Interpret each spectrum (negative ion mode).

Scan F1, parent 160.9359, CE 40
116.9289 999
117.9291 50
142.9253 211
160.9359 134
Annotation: Likely inorganic or metal-containing ion. Retention time: 16.4 min.

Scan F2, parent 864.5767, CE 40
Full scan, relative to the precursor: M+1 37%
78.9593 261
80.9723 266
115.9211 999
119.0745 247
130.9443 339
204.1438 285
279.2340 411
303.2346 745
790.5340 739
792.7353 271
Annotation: Tentative composition C48H83NO10P-. Retention time: 16.1 min.

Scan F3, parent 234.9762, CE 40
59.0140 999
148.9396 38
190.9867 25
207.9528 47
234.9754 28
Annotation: Formula candidates: C6H4ClN2O6- 0.10. Retention time: 16.2 min.

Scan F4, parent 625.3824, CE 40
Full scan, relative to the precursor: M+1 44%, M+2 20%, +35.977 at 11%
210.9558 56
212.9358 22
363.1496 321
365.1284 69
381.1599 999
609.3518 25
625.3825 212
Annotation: Formula candidates: C31H61O8S2- 0.89. Top candidate: [M-H]- of C31H62O8S2. Assuming C31H61O8S2-: peaks explained: 381.1599 C16H29O8S-, 365.1284 C15H25O8S-, 363.1496 C16H27O7S-, 210.9558 C4H3O8S-. Retention time: 16.2 min.

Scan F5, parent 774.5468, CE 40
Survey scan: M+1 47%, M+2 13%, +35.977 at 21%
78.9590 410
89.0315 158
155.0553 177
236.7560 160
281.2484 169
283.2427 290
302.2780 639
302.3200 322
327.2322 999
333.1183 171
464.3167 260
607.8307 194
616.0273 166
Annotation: C45H77NO7P-; most likely C45H78NO7P as [M-H]-. No structure assigned. Retention time: 16.1 min.

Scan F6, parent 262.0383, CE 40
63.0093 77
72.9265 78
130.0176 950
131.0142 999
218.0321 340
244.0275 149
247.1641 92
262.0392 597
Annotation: Likely metal adduct ion. Retention time: 16.3 min.

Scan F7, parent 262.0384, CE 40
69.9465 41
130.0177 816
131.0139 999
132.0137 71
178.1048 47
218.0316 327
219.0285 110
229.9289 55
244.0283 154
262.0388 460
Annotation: Likely metal adduct ion. Retention time: 16.1 min.

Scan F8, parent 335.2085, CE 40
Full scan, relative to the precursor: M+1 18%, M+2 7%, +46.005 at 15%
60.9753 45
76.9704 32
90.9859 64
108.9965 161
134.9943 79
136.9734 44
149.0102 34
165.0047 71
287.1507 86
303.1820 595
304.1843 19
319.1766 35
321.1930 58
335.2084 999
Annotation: Neutral losses: CH4O to 303.1820. Formula candidates: C16H31O7- 0.84. Top candidate: [M-H]- of C16H32O7. Assuming C16H31O7-: fragment formulas: 321.1930 C15H29O7-, 319.1766 C15H27O7-, 303.1820 C15H27O6-, 287.1507 C14H23O6-, 165.0047 C4H5O7-, 149.0102 C4H5O6-, 136.9734 C2HO7-, 134.9943 C3H3O6-. Retention time: 16.3 min.

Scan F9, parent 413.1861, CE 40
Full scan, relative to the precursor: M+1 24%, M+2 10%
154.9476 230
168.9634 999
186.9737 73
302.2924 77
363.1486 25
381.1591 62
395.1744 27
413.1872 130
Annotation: Formula candidates: C17H33O9S- 0.21. Retention time: 16.2 min.

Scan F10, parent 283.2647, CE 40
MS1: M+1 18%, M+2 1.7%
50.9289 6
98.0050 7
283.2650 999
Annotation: Tentative composition C18H35O2-. This scan alone may not settle the call. Retention time: 16.2 min.

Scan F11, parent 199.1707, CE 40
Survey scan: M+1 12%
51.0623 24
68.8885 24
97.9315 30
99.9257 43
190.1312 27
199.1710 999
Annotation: Ion formula C12H23O2-; adduct and structure open. Retention time: 16.1 min.

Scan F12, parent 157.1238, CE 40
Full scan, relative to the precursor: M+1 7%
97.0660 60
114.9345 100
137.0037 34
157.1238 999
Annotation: Tentative composition C9H17O2-. Retention time: 16.1 min.

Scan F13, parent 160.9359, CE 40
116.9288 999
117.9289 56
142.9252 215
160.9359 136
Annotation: Likely inorganic or metal-containing ion. Retention time: 16.2 min.

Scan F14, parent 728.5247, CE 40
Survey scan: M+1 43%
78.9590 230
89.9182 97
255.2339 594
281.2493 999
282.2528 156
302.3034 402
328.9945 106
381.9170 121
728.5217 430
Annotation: Tentative composition C40H75NO8P-. Retention time: 16.3 min.
Peak assignments: 728.5217 C40H75NO8P- precursor; 281.2493 C18H33O2-; 255.2339 C16H31O2-; 78.9590 O3P-
Candidates for C40H76NO8P [M-H]-, with the chance of each: PE-NMe(18:2(9Z,12Z)/16:0), CCCCCC=CCC=CCCCCCCCC(=O)OCC(COP(=O)(O)OCCNC)OC(=O)CCCCCCCCCCCCCCC (11%); PE-NMe(16:0/18:2(9Z,12Z)), CCCCCC=CCC=CCCCCCCCC(=O)OC(COC(=O)CCCCCCCCCCCCCCC)COP(=O)(O)OCCNC (9%); other (80%)

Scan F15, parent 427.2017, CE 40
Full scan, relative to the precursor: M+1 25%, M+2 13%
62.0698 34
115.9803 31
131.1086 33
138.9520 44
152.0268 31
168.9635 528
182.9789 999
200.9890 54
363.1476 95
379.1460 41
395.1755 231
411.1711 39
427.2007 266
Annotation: Neutral losses: CH4O to 395.1755. Formula candidates: C18H35O9S- 0.31. Retention time: 16.3 min.

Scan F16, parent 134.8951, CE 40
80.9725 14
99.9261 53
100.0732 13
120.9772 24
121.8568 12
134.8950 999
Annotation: Likely inorganic or metal-containing ion. Retention time: 16.1 min.

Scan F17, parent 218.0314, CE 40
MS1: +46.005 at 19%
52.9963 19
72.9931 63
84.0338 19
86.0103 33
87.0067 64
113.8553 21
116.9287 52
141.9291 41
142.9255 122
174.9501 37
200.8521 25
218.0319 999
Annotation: Likely inorganic or metal-containing ion. This scan alone may not settle the call. Retention time: 16.1 min.

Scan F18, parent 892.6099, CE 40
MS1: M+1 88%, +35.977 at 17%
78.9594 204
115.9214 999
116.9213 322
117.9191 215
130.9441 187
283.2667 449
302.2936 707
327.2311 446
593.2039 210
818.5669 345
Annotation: Tentative composition C50H87NO10P-. Much of the strong signal is not assigned to this ion. Retention time: 16.2 min.

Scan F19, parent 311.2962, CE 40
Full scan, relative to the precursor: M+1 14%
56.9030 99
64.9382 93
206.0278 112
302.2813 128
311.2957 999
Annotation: Ion formula C20H39O2-; adduct and structure open. Retention time: 16.2 min.

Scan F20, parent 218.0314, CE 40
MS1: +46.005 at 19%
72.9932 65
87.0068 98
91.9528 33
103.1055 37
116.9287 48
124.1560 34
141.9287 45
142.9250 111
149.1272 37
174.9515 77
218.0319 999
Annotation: Likely inorganic or metal-containing ion. Retention time: 16.3 min.

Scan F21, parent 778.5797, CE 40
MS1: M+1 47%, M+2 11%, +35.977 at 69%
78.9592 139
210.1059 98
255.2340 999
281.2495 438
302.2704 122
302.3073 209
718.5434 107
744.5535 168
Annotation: C45H81NO7P-; most likely C45H82NO7P as [M-H]-. No structure assigned. This scan alone may not settle the call. Retention time: 16.1 min.
Peak assignments: 302.3073 C18H40NO2-; 302.2704 C17H36NO3-; 281.2495 C18H33O2-; 255.2340 C16H31O2-; 78.9592 O3P-

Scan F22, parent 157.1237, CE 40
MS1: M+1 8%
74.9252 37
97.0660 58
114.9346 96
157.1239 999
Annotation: Tentative composition C9H17O2-. Retention time: 16.3 min.

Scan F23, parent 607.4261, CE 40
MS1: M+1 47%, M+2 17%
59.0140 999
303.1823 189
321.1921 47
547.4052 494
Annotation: Neutral losses: C2H4O2 to 547.4052. Formula candidates: C32H63O8S- 0.20. Retention time: 16.3 min.

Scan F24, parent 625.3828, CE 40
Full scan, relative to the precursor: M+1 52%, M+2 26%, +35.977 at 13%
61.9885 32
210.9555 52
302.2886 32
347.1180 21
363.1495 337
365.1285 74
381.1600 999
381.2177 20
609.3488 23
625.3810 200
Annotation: Formula candidates: C33H58N2O5PS- 0.86. Top candidate: [M-H]- of C33H59N2O5PS. Assuming C33H58N2O5PS-: fragment formulas: 381.1600 C18H26N2O5P-, 365.1285 C17H22N2O5P-, 363.1495 C18H24N2O4P-. Retention time: 16.4 min.

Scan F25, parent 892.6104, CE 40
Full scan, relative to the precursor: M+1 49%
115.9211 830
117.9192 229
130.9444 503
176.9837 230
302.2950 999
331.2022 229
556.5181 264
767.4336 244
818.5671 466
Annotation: Tentative composition C50H87NO10P-. This scan alone may not settle the call. Retention time: 16.3 min.

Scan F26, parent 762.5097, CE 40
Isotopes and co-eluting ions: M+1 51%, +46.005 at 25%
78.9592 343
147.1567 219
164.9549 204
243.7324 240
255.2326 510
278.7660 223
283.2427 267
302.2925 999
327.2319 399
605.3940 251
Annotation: Tentative composition C43H73NO8P-. Much of the strong signal is not assigned to this ion. Retention time: 16.1 min.

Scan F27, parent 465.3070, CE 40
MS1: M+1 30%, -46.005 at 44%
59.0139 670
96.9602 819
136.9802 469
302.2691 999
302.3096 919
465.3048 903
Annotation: Tentative composition C27H45O4S-. This scan alone may not settle the call. Retention time: 16.2 min.

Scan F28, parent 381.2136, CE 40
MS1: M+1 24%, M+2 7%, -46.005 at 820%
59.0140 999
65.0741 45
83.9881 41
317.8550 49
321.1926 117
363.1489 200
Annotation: Neutral losses: C2H4O2 to 321.1926. Formula candidates: C17H33O9- 0.67. Assuming C17H33O9-: fragments: 321.1926 C15H29O7-, 59.0140 C2H3O2-. Retention time: 16.2 min.

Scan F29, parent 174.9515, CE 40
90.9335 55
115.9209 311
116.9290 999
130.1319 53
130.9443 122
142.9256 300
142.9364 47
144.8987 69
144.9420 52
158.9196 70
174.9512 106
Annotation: Likely inorganic or metal-containing ion. The spectrum may be mixed. Retention time: 16.1 min.

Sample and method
Organism or sample type: Mus musculus
MS platform: Thermo Q Exactive HF hybrid Orbitrap
Genotype: wild type
Strain: FVB129 (wild-type control for FMR1)
Material: anterior cingulate cortex
This injection: treatment: WT; chromatography: Reversed phase; Thermo Hypersil GOLD aQ (100 x 2.1mm,1.9um)
Dataset: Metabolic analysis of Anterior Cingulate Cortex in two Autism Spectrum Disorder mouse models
